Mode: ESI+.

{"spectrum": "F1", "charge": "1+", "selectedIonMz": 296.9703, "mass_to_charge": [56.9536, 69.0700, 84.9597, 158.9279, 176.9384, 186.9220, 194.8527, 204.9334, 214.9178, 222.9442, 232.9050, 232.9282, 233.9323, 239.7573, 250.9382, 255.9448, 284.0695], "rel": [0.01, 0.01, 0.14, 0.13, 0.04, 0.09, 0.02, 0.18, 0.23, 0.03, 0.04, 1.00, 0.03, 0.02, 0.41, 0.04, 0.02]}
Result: Likely inorganic or metal-containing ion. (p = 0.80). Retention 3.0 min.

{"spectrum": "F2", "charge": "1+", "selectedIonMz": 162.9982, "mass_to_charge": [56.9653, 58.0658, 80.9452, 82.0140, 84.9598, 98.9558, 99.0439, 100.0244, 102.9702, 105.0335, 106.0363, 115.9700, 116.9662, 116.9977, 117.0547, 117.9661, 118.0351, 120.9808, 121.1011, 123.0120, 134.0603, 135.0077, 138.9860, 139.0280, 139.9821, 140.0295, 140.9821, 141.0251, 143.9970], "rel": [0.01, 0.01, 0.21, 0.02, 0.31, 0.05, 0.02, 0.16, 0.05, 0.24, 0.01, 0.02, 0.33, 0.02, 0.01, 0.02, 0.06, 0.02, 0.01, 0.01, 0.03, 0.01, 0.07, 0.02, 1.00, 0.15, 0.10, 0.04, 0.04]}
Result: Likely inorganic or metal-containing ion. (p = 0.80). Retention 3.0 min.

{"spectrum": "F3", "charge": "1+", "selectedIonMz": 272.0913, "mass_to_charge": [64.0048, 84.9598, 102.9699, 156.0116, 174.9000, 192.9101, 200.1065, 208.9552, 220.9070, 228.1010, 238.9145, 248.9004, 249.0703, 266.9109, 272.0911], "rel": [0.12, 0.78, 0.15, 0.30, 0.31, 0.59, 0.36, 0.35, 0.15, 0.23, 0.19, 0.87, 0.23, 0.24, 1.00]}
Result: Best ion formula, uncertain: C15H14NO4+. This scan alone may not settle the call. Some main peaks are unassigned, so the spectrum may be mixed. Retention 3.0 min.

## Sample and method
Sample origin: Mus musculus
Instrument: Q Exactive
Preparation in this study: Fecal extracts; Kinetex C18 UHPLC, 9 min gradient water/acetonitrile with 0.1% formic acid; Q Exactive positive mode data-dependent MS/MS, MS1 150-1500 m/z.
Run details: method: C18 UHPLC, Q Exactive, positive mode; run type: standard; strain: C57BL/6N; material: feces
Title: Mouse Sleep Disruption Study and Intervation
Tags: Sleep Disruption
